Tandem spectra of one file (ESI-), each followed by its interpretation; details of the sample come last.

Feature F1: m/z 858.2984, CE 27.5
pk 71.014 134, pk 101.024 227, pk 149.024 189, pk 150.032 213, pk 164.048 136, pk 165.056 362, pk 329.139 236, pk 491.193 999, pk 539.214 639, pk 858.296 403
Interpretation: Small ions: 101.024 C4H5O3-, 71.014 C3H3O2-.

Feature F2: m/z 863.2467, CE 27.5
pk 72.993 289 C2HO3-, pk 135.045 179 C8H7O2-, pk 179.035 885 C9H7O4-, pk 197.046 999 C9H9O5-, pk 221.046 309 C11H9O5-, pk 251.056 201 C12H11O6-, pk 281.067 537 C13H13O7-, pk 341.088 201 C15H17O9-, pk 359.099 798 C15H19O10-, pk 503.141 607 C21H27O14-
Interpretation: Ion formula probably C36H47O24-.

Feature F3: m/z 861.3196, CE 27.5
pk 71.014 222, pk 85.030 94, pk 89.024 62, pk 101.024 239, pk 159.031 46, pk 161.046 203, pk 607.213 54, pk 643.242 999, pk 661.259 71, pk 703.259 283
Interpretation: Small ions: 161.046 C6H9O5-, 101.024 C4H5O3-, 89.024 C3H5O3-, 85.030 C4H5O2-, 71.014 C3H3O2-. Commonly read as 161.046 (hexose fragment), though other structures fit.

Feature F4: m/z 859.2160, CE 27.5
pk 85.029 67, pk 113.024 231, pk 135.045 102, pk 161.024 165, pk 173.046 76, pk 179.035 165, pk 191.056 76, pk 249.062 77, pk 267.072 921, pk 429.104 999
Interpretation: Possibly a dimer of the ion at 429.104. Small ions: 113.024 C5H5O3-, 85.029 C4H5O2-. Commonly read as 113.024 (hexuronic acid or hexose fragment), though other structures fit.

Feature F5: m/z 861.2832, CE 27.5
pk 119.050 313 C8H7O-, pk 145.030 279 C9H5O2-, pk 160.017 157, pk 161.024 123 C9H5O3-, pk 163.040 485 C9H7O3-, pk 175.040 828 C10H7O3-, pk 193.050 149 C10H9O4-, pk 601.194 999 C30H33O13-, pk 763.247 74 C36H43O18-, pk 861.283 109 precursor
Interpretation: Ion formula probably C41H49O20-.

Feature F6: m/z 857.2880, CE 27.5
pk 134.037 651 C8H6O2-•, pk 149.061 169 C9H9O2-, pk 150.032 383 C8H6O3-•, pk 165.056 447 C9H9O3-, pk 175.040 197 C10H7O3-, pk 190.027 239 C10H6O4-•, pk 193.051 495 C10H9O4-, pk 205.051 638 C11H9O4-, pk 661.216 505 C32H37O15-, pk 857.288 999 precursor
Interpretation: Ion formula probably C42H49O19-.

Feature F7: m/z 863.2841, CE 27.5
pk 72.993 31, pk 138.032 59, pk 153.055 50 C8H9O3-, pk 179.035 56 C9H7O4-, pk 182.022 261 C8H6O5-•, pk 197.046 999 C9H9O5-, pk 359.099 191 C15H19O10-
Interpretation: Ion formula probably C37H51O23-.

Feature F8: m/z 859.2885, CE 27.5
pk 72.993 380 C2HO3-, pk 123.045 95 C7H7O2-, pk 135.045 106 C8H7O2-, pk 179.035 460 C9H7O4-, pk 197.046 999 C9H9O5-, pk 359.099 108 C15H19O10-, pk 457.136 867 C20H25O12-
Interpretation: Ion formula probably C38H51O22-.

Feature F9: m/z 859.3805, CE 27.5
pk 94.981 20, pk 96.960 440 HO4S-, pk 149.046 40 C5H9O5-, pk 697.327 955 C35H53O12S-, pk 859.384 999 precursor
Interpretation: Ion C41H63O17S-, likely [M-H]- of C41H64O17S; structure open.

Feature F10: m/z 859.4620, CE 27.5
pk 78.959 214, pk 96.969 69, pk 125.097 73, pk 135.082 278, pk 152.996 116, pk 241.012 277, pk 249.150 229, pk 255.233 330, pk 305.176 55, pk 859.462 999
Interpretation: Small ions: 135.082 C9H11O-.

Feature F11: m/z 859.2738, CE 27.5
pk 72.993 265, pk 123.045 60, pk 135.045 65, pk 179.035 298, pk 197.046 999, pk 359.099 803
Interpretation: Small ions: 123.045 C7H7O2-, 72.993 C2HO3-.

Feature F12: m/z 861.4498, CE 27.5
pk 71.014 66 C3H3O2-, pk 89.024 85 C3H5O3-, pk 97.066 32 C6H9O-, pk 101.024 62 C4H5O3-, pk 125.097 539 C8H13O-, pk 187.098 627 C9H15O4-, pk 221.066 30, pk 275.202 36 C18H27O2-, pk 293.213 69 C18H29O3-, pk 861.450 999 precursor
Interpretation: Ion formula probably C42H69O18-.

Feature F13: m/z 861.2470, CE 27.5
pk 71.014 103 C3H3O2-, pk 115.004 48 C4H3O4-, pk 134.037 262 C8H6O2-•, pk 149.061 92 C9H9O2-, pk 173.046 39, pk 178.027 45, pk 193.051 999 C10H9O4-, pk 309.062 185 C14H13O8-
Interpretation: Ion formula probably C40H45O21-.

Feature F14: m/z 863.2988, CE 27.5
pk 164.048 467 C9H8O3-•, pk 180.043 462 C9H8O4-•, pk 195.066 854 C10H11O4-, pk 205.050 193 C11H9O4-, pk 208.038 496 C10H8O5-•, pk 223.061 999 C11H11O5-, pk 225.077 235 C11H13O5-, pk 449.146 700 C22H25O10-, pk 637.216 327 C30H37O15-, pk 863.297 659 precursor
Interpretation: Ion formula probably C41H51O20-.

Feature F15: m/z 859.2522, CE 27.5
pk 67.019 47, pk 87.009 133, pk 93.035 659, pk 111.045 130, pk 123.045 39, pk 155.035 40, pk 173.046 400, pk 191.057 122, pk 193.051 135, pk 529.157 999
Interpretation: Small ions: 111.045 C6H7O2-, 93.035 C6H5O-, 87.009 C3H3O3-. Commonly read as 93.035 (phenolate), though other structures fit.

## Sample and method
Organism listed for the study: Coptis chinensis
MS platform: Q Exactive
Study: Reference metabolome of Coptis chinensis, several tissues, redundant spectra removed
